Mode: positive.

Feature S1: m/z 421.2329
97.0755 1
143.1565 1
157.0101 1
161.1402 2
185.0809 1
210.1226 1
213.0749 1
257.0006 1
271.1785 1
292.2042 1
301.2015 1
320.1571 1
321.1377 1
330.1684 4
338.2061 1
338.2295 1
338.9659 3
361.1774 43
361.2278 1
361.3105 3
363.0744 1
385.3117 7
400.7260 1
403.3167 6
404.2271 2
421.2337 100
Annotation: Tentatively Tri(butoxyethyl)phosphate, CCCCOCCOP(=O)(OCCOCCCC)OCCOCCCC (C18H39O7P, [M+Na]+). This ion alone may not settle the call. Confidence 0.56. RT = 1.5 min.
Assigned peaks: 421.2337 = C18H39NaO7P+ (precursor) | 361.1774 = C15H31NaO6P+

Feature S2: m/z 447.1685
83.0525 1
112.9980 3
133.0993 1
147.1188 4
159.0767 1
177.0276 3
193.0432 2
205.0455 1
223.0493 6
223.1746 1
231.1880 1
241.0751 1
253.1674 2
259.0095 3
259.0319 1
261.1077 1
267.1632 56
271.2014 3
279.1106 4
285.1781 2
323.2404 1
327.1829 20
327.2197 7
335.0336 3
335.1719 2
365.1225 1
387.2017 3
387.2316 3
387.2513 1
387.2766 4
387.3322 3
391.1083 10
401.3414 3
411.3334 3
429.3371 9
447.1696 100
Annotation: Mass differences fit C4H8 to 391.1083. Formula candidates: C21H27N4O5S+ (60% of fragment height). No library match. RT = 1.5 min

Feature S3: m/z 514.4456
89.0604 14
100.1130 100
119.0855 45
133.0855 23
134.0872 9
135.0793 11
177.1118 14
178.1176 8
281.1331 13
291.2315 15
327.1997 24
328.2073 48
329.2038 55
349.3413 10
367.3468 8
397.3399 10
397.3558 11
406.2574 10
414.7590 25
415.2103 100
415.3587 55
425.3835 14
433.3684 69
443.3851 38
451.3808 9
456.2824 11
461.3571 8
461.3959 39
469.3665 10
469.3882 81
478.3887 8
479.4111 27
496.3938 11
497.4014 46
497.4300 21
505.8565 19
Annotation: Mass differences fit H2O + NH3 to 479.4111, C2H7N to 469.3882. Low-mass fragments fit 119.0855 C9H11+, 100.1130 C6H14N+, 89.0604 C4H9O2+. Formula: undetermined. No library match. RT = 1.5 min

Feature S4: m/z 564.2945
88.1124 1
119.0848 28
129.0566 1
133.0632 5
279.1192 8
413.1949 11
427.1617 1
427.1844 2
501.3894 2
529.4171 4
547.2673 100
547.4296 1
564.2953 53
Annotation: Ion formula probably C33H42NO7+. Confidence 0.57. RT = 1.5 min.
Assigned peaks: 564.2953 = C33H42NO7+ (precursor) | 547.2673 = C33H39O7+ | 413.1949 = C24H29O6+ | 279.1192 = C22H15+ | 119.0848 = C9H11+

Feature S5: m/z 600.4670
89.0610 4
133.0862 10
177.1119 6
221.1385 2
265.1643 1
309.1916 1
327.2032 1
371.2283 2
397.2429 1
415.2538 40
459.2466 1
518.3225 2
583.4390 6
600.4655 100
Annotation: Tentatively Polidocanol, CCCCCCCCCCCCOCCOCCOCCOCCOCCOCCOCCOCCOCCO or a related isomer (C30H62O10, [M+NH4]+). Confidence 0.65. RT = 1.5 min.
Chance of each structure for C30H62O10 [M+NH4]+: Polidocanol, CCCCCCCCCCCCOCCOCCOCCOCCOCCOCCOCCOCCOCCO, p=65% | CCCCCCCCCCC(C)OCCOCCOCCOCCOCCOCCOCCOCCOCCO (in silico), p=3% | other, p=32%
Assigned peaks: 600.4655 = C30H66NO10+ (precursor) | 583.4390 = C30H63O10+ | 415.2538 = C18H39O10+ | 371.2283 = C16H35O9+ | 221.1385 = C10H21O5+ | 177.1119 = C8H17O4+ | 133.0862 = C6H13O3+

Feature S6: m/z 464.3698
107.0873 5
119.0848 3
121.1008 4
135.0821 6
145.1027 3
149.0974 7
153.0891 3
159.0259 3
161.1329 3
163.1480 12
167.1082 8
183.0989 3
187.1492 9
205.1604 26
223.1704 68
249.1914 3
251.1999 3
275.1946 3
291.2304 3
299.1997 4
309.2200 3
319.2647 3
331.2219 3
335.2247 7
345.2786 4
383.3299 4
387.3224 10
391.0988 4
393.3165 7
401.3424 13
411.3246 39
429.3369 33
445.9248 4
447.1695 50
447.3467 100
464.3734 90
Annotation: Ion formula probably C28H50NO4+. A better scan would help confirm this. Confidence 0.52. RT = 1.5 min.
Assigned peaks: 464.3734 = C28H50NO4+ (precursor) | 447.3467 = C28H47O4+ | 429.3369 = C28H45O3+ | 411.3246 = C28H43O2+ | 401.3424 = C27H45O2+ | 393.3165 = C28H41O+ | 223.1704 = C14H23O2+ | 205.1604 = C14H21O+ | 187.1492 = C14H19+ | 163.1480 = C12H19+ | 149.0974 = C10H13O+ | 121.1008 = C9H13+

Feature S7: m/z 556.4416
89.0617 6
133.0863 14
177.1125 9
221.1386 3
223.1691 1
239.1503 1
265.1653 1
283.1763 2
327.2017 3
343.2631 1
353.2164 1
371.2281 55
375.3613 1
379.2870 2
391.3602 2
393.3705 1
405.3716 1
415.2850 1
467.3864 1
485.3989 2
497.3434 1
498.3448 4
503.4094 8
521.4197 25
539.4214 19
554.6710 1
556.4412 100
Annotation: Tentatively Octaethylene glycol monododecyl ether, CCCCCCCCCCCCOCCOCCOCCOCCOCCOCCOCCOCCO or a related isomer (C28H58O9, [M+NH4]+). Confidence 0.60. RT = 1.5 min.
Chance of each structure for C28H58O9 [M+NH4]+: Octaethylene glycol monododecyl ether, CCCCCCCCCCCCOCCOCCOCCOCCOCCOCCOCCOCCO, p=60% | CCCCCCCCCCC(C)OCCOCCOCCOCCOCCOCCOCCOCCO (in silico), p=3% | other, p=37%
Assigned peaks: 556.4412 = C28H62NO9+ (precursor) | 391.3602 = C26H47O2+ | 371.2281 = C16H35O9+ | 327.2017 = C14H31O8+ | 221.1386 = C10H21O5+ | 177.1125 = C8H17O4+ | 133.0863 = C6H13O3+

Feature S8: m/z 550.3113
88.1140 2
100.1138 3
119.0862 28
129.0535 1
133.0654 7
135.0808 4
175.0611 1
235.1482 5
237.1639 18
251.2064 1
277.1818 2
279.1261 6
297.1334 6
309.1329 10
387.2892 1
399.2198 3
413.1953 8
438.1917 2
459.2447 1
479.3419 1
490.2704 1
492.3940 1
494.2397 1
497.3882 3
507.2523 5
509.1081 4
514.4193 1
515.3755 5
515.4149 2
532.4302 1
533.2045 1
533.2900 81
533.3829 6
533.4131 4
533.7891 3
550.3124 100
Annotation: Low-mass fragments fit 119.0862 C9H11+. Formula candidates: C26H49NO9P+ (72% of fragment height). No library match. RT = 1.6 min

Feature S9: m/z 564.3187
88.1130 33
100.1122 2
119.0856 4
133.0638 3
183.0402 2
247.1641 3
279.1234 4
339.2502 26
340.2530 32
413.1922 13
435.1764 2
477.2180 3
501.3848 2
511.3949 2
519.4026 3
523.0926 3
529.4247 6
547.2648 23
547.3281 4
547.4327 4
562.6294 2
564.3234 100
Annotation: Low-mass fragments fit 119.0856 C9H11+, 100.1122 C6H14N+, 88.1130 C5H14N+. Formula: undetermined. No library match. RT = 1.7 min

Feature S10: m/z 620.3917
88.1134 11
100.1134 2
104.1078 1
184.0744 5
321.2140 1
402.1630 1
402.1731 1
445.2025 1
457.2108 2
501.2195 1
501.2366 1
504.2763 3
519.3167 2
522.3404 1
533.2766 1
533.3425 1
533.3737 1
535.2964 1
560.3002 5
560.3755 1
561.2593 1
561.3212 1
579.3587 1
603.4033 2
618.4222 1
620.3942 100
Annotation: Ion formula probably C31H59NO9P+. RT = 1.7 min

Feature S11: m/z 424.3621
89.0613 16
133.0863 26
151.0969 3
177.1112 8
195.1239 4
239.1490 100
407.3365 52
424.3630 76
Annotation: Likely Laureth-5, CCCCCCCCCCCCOCCOCCOCCOCCOCCO or a close isomer (C22H46O6, [M+NH4]+). Confidence 0.78. RT = 1.7 min.
Chance of each structure for C22H46O6 [M+NH4]+: Laureth-5, CCCCCCCCCCCCOCCOCCOCCOCCOCCO, p=78% | CCCCCCCCCCC(C)OCCOCCOCCOCCOCCO, p=4% | other, p=18%
Assigned peaks: 424.3630 = C22H50NO6+ (precursor) | 407.3365 = C22H47O6+ | 239.1490 = C10H23O6+ | 195.1239 = C8H19O5+

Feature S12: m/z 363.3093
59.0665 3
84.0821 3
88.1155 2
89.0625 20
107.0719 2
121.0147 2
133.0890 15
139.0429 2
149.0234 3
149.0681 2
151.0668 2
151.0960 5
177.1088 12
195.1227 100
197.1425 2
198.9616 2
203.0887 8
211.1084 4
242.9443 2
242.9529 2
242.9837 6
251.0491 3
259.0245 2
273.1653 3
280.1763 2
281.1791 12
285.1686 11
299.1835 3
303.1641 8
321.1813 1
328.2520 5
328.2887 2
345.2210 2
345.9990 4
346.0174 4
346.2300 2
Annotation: Formula: undetermined. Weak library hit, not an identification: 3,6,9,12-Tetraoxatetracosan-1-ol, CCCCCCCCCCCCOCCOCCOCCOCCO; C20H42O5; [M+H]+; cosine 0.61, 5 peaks. RT = 1.7 min

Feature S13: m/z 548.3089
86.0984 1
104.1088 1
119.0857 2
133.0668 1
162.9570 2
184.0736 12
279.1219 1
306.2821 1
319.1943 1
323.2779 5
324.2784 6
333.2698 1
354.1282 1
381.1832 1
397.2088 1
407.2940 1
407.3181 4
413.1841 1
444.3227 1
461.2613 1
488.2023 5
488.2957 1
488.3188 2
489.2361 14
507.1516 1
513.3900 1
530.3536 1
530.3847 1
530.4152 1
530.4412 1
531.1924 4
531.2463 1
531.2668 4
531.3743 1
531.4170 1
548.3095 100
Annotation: Mass differences fit C3H9N to 489.2361. Low-mass fragments fit 119.0857 C9H11+. Formula: undetermined. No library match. RT = 1.8 min

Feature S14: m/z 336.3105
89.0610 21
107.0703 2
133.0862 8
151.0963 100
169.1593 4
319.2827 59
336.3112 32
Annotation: Likely Triethylene Glycol Monododecyl Ether, CCCCCCCCCCCCOCCOCCOCCO or a close isomer (C18H38O4, [M+NH4]+). Likely class: Organooxygen compounds. Confidence 0.80. RT = 1.8 min.
Chance of each structure for C18H38O4 [M+NH4]+: Triethylene Glycol Monododecyl Ether, CCCCCCCCCCCCOCCOCCOCCO, p=80% | 2-[2-[2-(10-methylundecoxy)ethoxy]ethoxy]ethanol, CC(C)CCCCCCCCCOCCOCCOCCO, p=3% | other, p=17%
Assigned peaks: 336.3112 = C18H42NO4+ (precursor) | 151.0963 = C6H15O4+

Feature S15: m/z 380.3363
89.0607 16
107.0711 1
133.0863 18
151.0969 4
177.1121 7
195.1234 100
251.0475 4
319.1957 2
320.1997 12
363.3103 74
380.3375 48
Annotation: Likely 3,6,9,12-Tetraoxatetracosan-1-ol, CCCCCCCCCCCCOCCOCCOCCOCCO or a close isomer (C20H42O5, [M+NH4]+). Likely class: Organooxygen compounds. Confidence 0.79. RT = 1.8 min.
Chance of each structure for C20H42O5 [M+NH4]+: 3,6,9,12-Tetraoxatetracosan-1-ol, CCCCCCCCCCCCOCCOCCOCCOCCO, p=79% | 2-[2-[2-[2-(3-methylundecoxy)ethoxy]ethoxy]ethoxy]ethanol, CCCCCCCCC(C)CCOCCOCCOCCOCCO, p=4% | other, p=17%
Assigned peaks: 380.3375 = C20H46NO5+ (precursor) | 363.3103 = C20H43O5+ | 195.1234 = C8H19O5+

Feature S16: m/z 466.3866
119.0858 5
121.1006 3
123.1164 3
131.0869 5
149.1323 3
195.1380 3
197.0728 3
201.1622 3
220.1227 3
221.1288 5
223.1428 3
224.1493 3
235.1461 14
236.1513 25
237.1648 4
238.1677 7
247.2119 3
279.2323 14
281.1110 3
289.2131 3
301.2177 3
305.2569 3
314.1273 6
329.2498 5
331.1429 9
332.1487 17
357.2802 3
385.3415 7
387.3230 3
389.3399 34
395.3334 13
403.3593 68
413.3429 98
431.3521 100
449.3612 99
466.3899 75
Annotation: Tentatively the lipid FA 28:4;O2 (C28H48O4, [M+NH4]+). Confidence 0.57. RT = 1.8 min.
Assigned peaks: 466.3899 = C28H52NO4+ (precursor) | 449.3612 = C28H49O4+ | 431.3521 = C28H47O3+ | 413.3429 = C28H45O2+ | 403.3593 = C27H47O2+ | 395.3334 = C28H43O+ | 389.3399 = C26H45O2+ | 279.2323 = C18H31O2+ | 237.1648 = C18H21+ | 119.0858 = C9H11+

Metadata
Source: Homo sapiens
This injection: treatment: peak exercise; material: plasma; clinical group: scleroderma, low risk of PAH; method: reversed-phase LC-MS, positive mode, QTOF
Data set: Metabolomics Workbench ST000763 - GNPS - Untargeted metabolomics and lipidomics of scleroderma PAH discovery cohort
